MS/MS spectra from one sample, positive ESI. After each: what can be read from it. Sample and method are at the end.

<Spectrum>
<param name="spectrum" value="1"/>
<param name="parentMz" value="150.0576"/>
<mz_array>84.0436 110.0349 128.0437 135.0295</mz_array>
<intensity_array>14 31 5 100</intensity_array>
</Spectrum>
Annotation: Ion formula C5H12NO2S+; adduct and structure open. This scan alone may not settle the call. Much of the strong signal is not assigned to this ion. tR 21 s.

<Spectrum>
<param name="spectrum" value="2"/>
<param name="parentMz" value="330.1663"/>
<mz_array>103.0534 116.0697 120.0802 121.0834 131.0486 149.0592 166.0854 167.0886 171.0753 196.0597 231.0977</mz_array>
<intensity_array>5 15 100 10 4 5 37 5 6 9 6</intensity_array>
<label>"C8H7+" "C5H10NO2+" "C8H10N+" "" "C9H7O+" "C9H9O2+" "C9H12NO2+" "" "C7H11N2O3+" "C9H10NO4+" ""</label>
</Spectrum>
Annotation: Tentative composition C14H24N3O6+. tR 29 s.

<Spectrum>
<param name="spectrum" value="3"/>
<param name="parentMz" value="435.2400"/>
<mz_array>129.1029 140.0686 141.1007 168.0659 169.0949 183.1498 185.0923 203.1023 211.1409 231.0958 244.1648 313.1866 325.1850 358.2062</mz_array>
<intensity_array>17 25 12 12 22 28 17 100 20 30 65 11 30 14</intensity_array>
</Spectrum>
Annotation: Reads as magnesium adduct ion (MgC15H38N3O8Na+). tR 139 s.

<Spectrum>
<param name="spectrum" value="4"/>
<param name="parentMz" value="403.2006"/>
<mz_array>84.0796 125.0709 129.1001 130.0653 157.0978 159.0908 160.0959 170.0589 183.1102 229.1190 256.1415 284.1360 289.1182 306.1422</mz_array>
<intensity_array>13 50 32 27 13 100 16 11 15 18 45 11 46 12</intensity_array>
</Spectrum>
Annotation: By mass alone: 159.0908 C10H11N2+, 125.0709 C6H9N2O+. Commonly read as 159.0908 (tryptophan immonium), though other structures fit. tR 143 s.

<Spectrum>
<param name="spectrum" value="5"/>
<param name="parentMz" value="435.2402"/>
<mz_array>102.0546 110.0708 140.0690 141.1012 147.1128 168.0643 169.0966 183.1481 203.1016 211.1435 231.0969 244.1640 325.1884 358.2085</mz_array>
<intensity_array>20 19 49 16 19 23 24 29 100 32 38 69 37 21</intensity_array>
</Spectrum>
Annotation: Reads as magnesium adduct ion (MgC15H38N3O8Na+). tR 144 s.

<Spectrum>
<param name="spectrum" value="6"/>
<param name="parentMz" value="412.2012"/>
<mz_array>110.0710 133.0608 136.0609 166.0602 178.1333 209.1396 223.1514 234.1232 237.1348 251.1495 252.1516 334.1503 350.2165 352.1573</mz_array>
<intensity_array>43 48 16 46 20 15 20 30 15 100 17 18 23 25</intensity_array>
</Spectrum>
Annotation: Ranked ion formulas (unconfirmed): C18H30N5O4S+ 0.09. By mass alone: 110.0710 C5H8N3+. Commonly read as 110.0710 (histidine immonium), though other structures fit. tR 146 s.

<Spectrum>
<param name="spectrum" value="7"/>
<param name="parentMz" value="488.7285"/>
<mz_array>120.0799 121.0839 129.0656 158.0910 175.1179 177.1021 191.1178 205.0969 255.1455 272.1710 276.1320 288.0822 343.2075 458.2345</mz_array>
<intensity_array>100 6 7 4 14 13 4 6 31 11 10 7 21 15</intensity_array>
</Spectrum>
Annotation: By mass alone: 129.0656 C5H9N2O2+, 120.0799 C8H10N+. Commonly read as 120.0799 (phenylalanine immonium), though other structures fit. tR 153 s.

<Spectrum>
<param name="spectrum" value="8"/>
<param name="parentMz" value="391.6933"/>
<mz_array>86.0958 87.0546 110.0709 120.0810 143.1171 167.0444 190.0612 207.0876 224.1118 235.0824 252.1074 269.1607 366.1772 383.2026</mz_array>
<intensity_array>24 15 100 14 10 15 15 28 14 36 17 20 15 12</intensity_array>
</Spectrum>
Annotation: By mass alone: 143.1171 C7H15N2O+, 110.0709 C5H8N3+, 87.0546 C3H7N2O+, 86.0958 C5H12N+. Commonly read as 110.0709 (histidine immonium), 86.0958 (leucine or isoleucine immonium), though other structures fit. tR 166 s.

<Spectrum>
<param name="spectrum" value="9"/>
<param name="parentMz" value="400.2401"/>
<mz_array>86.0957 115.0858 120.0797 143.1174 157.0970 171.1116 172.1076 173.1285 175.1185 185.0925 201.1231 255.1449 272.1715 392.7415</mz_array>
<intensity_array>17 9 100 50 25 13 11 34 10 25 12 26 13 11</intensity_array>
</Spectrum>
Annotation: By mass alone: 157.0970 C7H13N2O2+, 143.1174 C7H15N2O+, 120.0797 C8H10N+, 115.0858 C5H11N2O+, 86.0957 C5H12N+. Commonly read as 120.0797 (phenylalanine immonium), 86.0957 (leucine or isoleucine immonium), though other structures fit. tR 198 s.

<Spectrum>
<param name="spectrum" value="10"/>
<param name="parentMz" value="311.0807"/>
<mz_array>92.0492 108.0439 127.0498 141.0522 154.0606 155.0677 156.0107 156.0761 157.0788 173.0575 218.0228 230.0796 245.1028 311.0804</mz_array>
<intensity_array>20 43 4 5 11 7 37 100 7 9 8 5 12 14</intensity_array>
<label>"C6H6N+ (piece *c1ccc(N)cc1)" "C6H6NO+" "C5H7N2O2+" "" "C6H8N3O2+ (piece *Nc1cc(OC)nc(OC)n1)" "" "C6H6NO2S+ (piece *S(=O)(=O)c1ccc(N)cc1)" "C6H10N3O2+ (piece *Nc1cc(OC)nc(OC)n1)" "" "" "C6H8N3O4S+ (piece *S(=O)(=O)Nc1cc(OC)nc(OC)n1)" "" "C12H13N4O2+ (loss of H2O2S)" "C12H15N4O4S+ (precursor)"</label>
</Spectrum>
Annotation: [M+H]+ of C12H14N4O4S, probably Sulfadimethoxine, COc1cc(NS(=O)(=O)c2ccc(N)cc2)nc(OC)n1. tR 236 s.
Structure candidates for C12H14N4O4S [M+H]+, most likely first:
79% Sulfadimethoxine, COc1cc(NS(=O)(=O)c2ccc(N)cc2)nc(OC)n1
9% sulphamoprine, COc1cc(OC)nc(NS(=O)(=O)c2ccc(N)cc2)n1
5% Sulfadoxine, COc1ncnc(NS(=O)(=O)c2ccc(N)cc2)c1OC
7% none of these

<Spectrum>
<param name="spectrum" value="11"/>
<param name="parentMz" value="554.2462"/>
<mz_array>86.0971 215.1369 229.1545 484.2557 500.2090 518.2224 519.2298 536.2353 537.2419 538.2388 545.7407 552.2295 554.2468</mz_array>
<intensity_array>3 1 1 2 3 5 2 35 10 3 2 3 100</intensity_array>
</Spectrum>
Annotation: Ranked ion formulas (unconfirmed): C27H37N3NaO8+ 0.22. Neutral losses: H2O to 536.2353, 2 H2O to 518.2224. tR 243 s.

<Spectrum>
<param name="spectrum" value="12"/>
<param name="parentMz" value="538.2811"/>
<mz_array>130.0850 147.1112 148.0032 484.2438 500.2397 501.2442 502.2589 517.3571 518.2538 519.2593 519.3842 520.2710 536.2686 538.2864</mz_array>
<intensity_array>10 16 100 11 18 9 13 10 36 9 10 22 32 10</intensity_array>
<label>"C6H12NO2+" "" "" "" "" "" "" "" "" "" "" "" "" ""</label>
</Spectrum>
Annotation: Likely formula C26H45NO7S ([M+Na]+, ion C26H45NNaO7S+). tR 245 s.
Structure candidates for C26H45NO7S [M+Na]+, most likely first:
5% CC(CCC(=O)NCCS(=O)(=O)O)C1CCC2C3(O)CCC4CC(O)CCC4(C)C3CC(O)C12C
4% CC(CCC(=O)NCCS(=O)(=O)O)C1CCC2C3CC(O)C4CC(O)CCC4(C)C3CC(O)C12C
3% taurohyocholic acid, CC(CCC(=O)NCCS(=O)(=O)O)C1CCC2C3C(O)C(O)C4CC(O)CCC4(C)C3CCC12C
88% none of these

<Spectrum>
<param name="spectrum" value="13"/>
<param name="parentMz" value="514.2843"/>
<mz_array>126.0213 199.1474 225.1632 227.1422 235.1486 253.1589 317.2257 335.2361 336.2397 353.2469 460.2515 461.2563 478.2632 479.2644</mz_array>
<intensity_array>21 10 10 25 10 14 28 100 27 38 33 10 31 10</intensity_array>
<label>"C2H8NO3S+" "C15H19+" "C17H21+" "C16H19O+" "" "" "C24H29+" "C24H31O+" "" "C24H33O2+" "C26H38NO4S+ (loss of 3 H2O)" "" "" ""</label>
</Spectrum>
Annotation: [M+H]+ of C26H43NO7S, probably 7-oxo-taurodeoxycholate, CC(CCC(=O)NCCS(=O)(=O)O)C1CCC2C3C(=O)CC4CC(O)CCC4(C)C3CC(O)C12C. tR 246 s.
Structure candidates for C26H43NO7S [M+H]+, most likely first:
70% 7-oxo-taurodeoxycholate, CC(CCC(=O)NCCS(=O)(=O)O)C1CCC2C3C(=O)CC4CC(O)CCC4(C)C3CC(O)C12C
30% none of these

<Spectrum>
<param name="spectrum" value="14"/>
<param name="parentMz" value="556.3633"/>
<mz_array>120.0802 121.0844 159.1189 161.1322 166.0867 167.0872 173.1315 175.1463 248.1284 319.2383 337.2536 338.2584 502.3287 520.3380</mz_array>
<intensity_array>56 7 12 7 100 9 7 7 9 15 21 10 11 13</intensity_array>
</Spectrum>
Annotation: Ion formula C33H50NO6+; adduct and structure open. This scan alone may not settle the call. tR 308 s.

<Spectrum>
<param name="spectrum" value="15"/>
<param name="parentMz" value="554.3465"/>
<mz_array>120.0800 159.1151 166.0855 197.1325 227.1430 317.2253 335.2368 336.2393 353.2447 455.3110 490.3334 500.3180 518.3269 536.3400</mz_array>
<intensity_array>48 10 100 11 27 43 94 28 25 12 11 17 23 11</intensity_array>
<label>"C8H10N+" "" "C9H12NO2+" "C15H17+" "C16H19O+" "C24H29+" "C24H31O+" "" "C24H33O2+" "" "" "" "" ""</label>
</Spectrum>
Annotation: Likely formula C33H47NO6 ([M+H]+, ion C33H48NO6+). tR 319 s.
Structure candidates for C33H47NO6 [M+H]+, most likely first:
20% CC(CCC(=O)NC(Cc1ccccc1)C(=O)O)C1CCC2C3C(=O)CC4CC(O)CCC4(C)C3CC(O)C12C (in silico)
80% none of these

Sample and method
Source: Mus musculus
Acquired on: maXis
Preparation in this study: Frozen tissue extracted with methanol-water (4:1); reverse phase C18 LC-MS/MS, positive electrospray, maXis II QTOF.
Treatment: gavage of labeled Leu-CA
Medium: normal chow
Material: small intestine
Method: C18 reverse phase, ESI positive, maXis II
Latitude and longitude as deposited: 32.88 N, 117.23 W
Extract: methanol-water (4:1)
Sex: male
Project: Isotopically Labeled Bile Acid Gavage Experiment
Keywords: bile acids, stable isotope labeling
MassIVE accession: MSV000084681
